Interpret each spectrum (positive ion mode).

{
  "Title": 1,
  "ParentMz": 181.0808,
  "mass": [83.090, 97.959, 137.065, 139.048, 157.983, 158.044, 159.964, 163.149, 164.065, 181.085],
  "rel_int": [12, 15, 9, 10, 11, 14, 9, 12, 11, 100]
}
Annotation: Ion formula probably C8H14NaO3+. Another ion of the same compound would help confirm this. RT = 0.9 min

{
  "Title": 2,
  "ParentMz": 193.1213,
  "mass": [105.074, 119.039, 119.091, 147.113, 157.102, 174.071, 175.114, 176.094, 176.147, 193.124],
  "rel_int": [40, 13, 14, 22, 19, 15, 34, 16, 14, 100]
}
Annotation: Ion formula probably C12H17O2+. RT = 2.7 min

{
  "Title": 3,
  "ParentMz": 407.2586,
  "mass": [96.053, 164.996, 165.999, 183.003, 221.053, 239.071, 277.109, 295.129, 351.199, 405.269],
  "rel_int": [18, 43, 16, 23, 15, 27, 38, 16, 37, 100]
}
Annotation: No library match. No confident formula. Precursor loses C4H8 to 351.199. RT = 7.8 min

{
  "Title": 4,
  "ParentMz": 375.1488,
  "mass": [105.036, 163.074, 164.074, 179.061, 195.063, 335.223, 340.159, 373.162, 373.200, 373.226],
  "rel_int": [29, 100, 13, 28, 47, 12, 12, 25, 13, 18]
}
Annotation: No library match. No confident formula. RT = 5.4 min

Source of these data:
Source: Homo sapiens
Instrument: maXis
Extract: 80% methanol
Material: skin swab
Method: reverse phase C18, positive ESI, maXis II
Treatment: decomposition of donor body outdoors
Clinical group: deceased
Dataset: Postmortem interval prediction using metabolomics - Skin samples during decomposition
